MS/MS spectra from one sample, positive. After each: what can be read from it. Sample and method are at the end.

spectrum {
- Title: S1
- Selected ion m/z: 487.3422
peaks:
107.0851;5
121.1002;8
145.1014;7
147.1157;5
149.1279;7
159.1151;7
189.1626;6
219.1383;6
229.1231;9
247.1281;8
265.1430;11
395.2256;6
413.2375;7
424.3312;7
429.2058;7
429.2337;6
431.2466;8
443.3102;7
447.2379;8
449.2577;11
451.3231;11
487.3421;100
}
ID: The ion is C30H47O5+. Retention time: 351 s.

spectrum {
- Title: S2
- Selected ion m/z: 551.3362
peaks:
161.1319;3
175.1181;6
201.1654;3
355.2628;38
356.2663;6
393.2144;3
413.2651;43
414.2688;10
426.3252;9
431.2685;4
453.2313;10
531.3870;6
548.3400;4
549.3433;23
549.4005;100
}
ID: The ion is C26H51N2O8S+. This scan alone may not settle the call. Retention time: 309 s.

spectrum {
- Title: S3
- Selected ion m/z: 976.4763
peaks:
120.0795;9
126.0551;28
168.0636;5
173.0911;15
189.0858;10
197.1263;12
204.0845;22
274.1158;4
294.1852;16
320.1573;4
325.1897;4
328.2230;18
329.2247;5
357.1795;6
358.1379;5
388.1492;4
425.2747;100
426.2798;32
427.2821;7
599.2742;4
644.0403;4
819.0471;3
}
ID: Low-mass fragments fit 173.0911 C7H13N2O3+, 126.0551 C6H8NO2+, 120.0795 C8H10N+. No confident formula. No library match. Retention time: 256 s.

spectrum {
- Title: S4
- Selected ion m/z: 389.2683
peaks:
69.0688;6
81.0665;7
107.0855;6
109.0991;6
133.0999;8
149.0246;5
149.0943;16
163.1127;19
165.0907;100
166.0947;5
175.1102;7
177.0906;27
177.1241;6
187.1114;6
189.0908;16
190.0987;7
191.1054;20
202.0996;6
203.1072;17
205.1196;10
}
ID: Likely formula C24H36O4 ([M+H]+, ion C24H37O4+). Retention time: 420 s.
Candidates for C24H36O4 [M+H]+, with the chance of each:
CC(=CCCC(C)CCCC1(C)CCc2c(C)c(O)c(C)c(C)c2O1)C(=O)O (in silico) 15%
CCCCCCCC=CC1(C)CCc2c(C)c(OCC(=O)O)c(C)c(C)c2O1 9%
other 76%

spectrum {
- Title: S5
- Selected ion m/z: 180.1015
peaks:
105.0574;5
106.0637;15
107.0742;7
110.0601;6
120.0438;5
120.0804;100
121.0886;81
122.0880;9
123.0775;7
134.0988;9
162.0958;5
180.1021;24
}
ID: Neutral losses: C2H4O2 to 120.0804. Likely formula C10H13NO2 ([M+H]+, ion C10H14NO2+). Class: Pyridines and derivatives. Retention time: 280 s.

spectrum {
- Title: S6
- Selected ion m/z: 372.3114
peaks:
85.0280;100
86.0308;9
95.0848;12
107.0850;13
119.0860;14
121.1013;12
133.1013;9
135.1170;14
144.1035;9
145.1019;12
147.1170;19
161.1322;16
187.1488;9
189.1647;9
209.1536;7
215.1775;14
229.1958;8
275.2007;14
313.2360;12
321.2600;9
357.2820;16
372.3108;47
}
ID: Neutral losses: C3H9N to 313.2360. Ion formula probably C21H42NO4+. Retention time: 376 s.

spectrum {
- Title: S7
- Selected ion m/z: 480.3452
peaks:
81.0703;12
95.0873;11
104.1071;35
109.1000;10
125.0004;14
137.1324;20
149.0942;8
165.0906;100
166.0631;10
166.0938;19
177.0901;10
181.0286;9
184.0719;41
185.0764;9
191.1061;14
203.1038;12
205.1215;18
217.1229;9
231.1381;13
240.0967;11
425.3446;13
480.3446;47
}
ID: Likely formula C24H50NO6P ([M+H]+, ion C24H51NO6P+). Retention time: 422 s.

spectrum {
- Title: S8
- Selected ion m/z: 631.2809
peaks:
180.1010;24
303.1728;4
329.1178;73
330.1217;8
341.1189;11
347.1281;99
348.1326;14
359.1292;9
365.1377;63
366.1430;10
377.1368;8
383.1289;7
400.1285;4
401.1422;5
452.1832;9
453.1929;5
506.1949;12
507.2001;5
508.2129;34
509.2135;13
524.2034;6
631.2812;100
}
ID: Tentative formulas, best first: C39H39N2O6+ 0.08. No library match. Retention time: 346 s.

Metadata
Species: Acinonyx jubatus
Instrument: maXis
Run details: material: feces; method: C18 positive ESI maXis; health: healthy; time: Pre-transition; treatment: diet change to new meat diet
Study: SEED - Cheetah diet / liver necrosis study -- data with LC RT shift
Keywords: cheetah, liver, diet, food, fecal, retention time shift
